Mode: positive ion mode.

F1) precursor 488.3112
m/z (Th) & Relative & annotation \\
120.9661 & 46 &  \\
145.9981 & 44 & C2H6NNaO3P+ \\
176.9923 & 281 & C3H7NaO5P+ \\
195.0030 & 49 & C3H9NaO6P+ \\
365.3047 & 22 &  \\
427.2593 & 96 & C21H41NaO5P+ \\
445.2689 & 999 & C21H43NaO6P+ \\
446.2746 & 11 &  \\
488.3114 & 289 & C23H48NNaO6P+ precursor \\
Annotation: Likely the lipid LPE O-18:1 (C23H48NO6P, [M+Na]+). Confidence 0.72. Eluted at 990 s. Collision energy 32.

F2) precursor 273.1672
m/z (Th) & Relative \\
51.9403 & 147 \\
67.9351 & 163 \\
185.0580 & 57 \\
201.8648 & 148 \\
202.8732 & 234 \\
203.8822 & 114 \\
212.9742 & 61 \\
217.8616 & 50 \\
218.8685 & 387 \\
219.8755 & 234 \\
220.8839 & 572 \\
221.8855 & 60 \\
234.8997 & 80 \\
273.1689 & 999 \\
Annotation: Reads as inorganic or metal-containing ion. Confidence 0.80. The spectrum may be mixed. Eluted at 990 s. Collision energy 32.

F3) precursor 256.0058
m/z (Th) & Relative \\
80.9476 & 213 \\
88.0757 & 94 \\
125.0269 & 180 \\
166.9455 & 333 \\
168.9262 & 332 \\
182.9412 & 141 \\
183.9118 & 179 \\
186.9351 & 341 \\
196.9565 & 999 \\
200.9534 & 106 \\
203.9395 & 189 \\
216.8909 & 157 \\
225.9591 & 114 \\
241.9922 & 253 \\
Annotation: Reads as inorganic or metal-containing ion. Confidence 0.80. Eluted at 990 s. Collision energy 32.

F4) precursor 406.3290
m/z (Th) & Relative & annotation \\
54.0137 & 22 &  \\
55.9347 & 26 &  \\
80.9473 & 42 &  \\
82.9452 & 23 &  \\
360.2190 & 30 &  \\
360.3227 & 652 & C22H43NNaO+ \\
378.2114 & 32 &  \\
406.3283 & 999 & C23H45NNaO3+ precursor \\
Annotation: Best ion formula, uncertain: C23H45NNaO3+. This scan alone may not settle the call. Confidence 0.69. Eluted at 991 s. Collision energy 32.
Chance of each structure for C23H45NO3 [M+Na]+: 11-(dodecanoylamino)undecanoic acid, CCCCCCCCCCCC(=O)NCCCCCCCCCCC(=O)O, p=0.13; 12-(undecanoylamino)dodecanoic acid, CCCCCCCCCCC(=O)NCCCCCCCCCCCC(=O)O, p=0.03; 16-(heptylamino)-16-oxohexadecanoic acid, CCCCCCCNC(=O)CCCCCCCCCCCCCCC(=O)O, p=0.03; other, p=0.81

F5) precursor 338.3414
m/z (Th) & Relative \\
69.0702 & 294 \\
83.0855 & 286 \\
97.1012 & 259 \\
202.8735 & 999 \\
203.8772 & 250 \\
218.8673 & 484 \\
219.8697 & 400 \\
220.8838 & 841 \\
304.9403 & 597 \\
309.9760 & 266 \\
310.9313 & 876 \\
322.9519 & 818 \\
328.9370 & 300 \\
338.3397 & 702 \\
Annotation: Low-mass fragments fit 97.1012 C7H13+, 83.0855 C6H11+, 69.0702 C5H9+. The spectrum may be mixed. Eluted at 992 s. Collision energy 32.

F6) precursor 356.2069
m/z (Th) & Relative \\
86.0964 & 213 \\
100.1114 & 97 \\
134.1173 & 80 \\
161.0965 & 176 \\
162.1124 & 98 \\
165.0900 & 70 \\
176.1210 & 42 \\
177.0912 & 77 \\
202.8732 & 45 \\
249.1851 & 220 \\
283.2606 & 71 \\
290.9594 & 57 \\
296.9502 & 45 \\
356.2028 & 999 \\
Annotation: Candidate ion formulas, none certain: C18H30NO6+ 0.62. Assuming C18H30NO6+: fragment formulas: 249.1851 C16H25O2+, 177.0912 C11H13O2+, 162.1124 C7H16NO3+, 161.0965 C11H13O+. Eluted at 992 s. Collision energy 32.

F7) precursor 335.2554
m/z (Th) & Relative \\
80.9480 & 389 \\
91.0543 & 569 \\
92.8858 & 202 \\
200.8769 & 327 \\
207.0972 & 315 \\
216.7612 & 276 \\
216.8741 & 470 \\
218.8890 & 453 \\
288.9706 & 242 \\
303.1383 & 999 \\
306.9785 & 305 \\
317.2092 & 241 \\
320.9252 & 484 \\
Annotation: Best ion formula, uncertain: C19H36NaO3+. Another ion of the same compound would help confirm this. The spectrum may be mixed. Eluted at 992 s. Collision energy 32.

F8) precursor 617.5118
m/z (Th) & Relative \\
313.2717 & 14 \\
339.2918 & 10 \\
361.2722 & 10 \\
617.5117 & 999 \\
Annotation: The ion is C37H70NaO5+. This scan alone may not settle the call. Eluted at 992 s. Collision energy 32.

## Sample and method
Sample origin: Homo sapiens
Instrument: Thermo Q Exactive HF-X Orbitrap
Material: seminal plasma
Clinical group: normal semen quality
Birth outcome: Not-live birth
Sample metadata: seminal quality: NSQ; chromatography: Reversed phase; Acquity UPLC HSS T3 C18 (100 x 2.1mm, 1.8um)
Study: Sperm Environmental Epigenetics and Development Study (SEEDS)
